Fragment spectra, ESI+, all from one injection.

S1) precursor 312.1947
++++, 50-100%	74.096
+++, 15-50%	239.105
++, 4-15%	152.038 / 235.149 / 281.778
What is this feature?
Best ion formula, uncertain: C20H26NO2+. This scan alone may not settle the call. Confidence 0.88. Retention 583 s. Collision energy 50.
Peak assignments: m/z 74.096 C4H12N+
Possible structures for C20H25NO2 [M+H]+ (probability): 4-(diethylamino)-2,2-diphenylbutanoic acid, CCN(CC)CCC(C(=O)O)(c1ccccc1)c1ccccc1: 12% | other: 88%

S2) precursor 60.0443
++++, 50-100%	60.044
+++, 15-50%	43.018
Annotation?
The ion is C2H6NO+. This scan alone may not settle the call. Confidence 0.98. The spectrum may be mixed. Retention 582 s. Collision energy 50.
Peak assignments: m/z 43.018 C2H3O+ | m/z 60.044 precursor

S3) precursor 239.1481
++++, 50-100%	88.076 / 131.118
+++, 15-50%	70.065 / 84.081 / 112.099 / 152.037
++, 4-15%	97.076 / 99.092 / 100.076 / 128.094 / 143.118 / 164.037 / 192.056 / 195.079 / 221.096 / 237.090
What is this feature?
Fragments with one fitting formula: 143.118 C7H15N2O+, 131.118 C6H15N2O+, 99.092 C5H11N2+, 97.076 C5H9N2+, 88.076 C4H10NO+, 84.081 C5H10N+, 70.065 C4H8N+. No formula scored well. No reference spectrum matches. The spectrum may be mixed. Retention 582 s. Collision energy 50.

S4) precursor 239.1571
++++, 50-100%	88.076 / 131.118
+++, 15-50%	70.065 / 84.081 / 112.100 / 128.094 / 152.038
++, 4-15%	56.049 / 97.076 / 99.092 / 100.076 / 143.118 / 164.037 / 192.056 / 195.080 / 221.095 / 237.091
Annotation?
Fragments with one fitting formula: 99.092 C5H11N2+, 97.076 C5H9N2+, 84.081 C5H10N+, 70.065 C4H8N+, 56.049 C3H6N+. No formula scored well. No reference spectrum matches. The spectrum may be mixed. Retention 583 s. Collision energy 50.

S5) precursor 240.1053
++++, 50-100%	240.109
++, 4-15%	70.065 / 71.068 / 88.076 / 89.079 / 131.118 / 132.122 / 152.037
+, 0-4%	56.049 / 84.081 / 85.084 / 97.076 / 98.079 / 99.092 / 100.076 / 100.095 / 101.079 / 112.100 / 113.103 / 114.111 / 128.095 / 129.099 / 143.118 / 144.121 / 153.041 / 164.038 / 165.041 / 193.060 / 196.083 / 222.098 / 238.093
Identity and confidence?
Fragments with one fitting formula: 100.076 C5H10NO+, 88.076 C4H10NO+, 84.081 C5H10N+, 70.065 C4H8N+, 56.049 C3H6N+. No formula scored well. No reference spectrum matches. The spectrum may be mixed. Retention 583 s. Collision energy 50.

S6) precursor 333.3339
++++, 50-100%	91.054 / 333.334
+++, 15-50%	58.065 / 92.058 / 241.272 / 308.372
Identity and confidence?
[M]+ of C23H42N; probably Benzyl-dimethyl-tetradecylammonium, CCCCCCCCCCCCCC[N+](C)(C)Cc1ccccc1 or a near isomer. Class: Benzene and substituted derivatives. What was isolated is the M+1 isotope of that ion. Confidence 0.89. Retention 582 s. Collision energy 50.

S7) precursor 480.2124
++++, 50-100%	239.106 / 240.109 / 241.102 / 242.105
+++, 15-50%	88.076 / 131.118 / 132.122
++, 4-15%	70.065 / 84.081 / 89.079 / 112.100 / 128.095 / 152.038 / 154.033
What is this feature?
Fragments with one fitting formula: 131.118 C6H15N2O+, 88.076 C4H10NO+, 70.065 C4H8N+. No formula scored well. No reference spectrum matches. The spectrum may be mixed. Retention 583 s. Collision energy 50.

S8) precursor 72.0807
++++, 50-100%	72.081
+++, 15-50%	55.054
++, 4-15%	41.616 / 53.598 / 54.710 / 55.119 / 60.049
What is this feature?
The ion is C4H10N+. This scan alone may not settle the call. Retention 582 s. Collision energy 50.

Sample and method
Mass spectrometer: Thermo Orbitrap Exploris 240
Sample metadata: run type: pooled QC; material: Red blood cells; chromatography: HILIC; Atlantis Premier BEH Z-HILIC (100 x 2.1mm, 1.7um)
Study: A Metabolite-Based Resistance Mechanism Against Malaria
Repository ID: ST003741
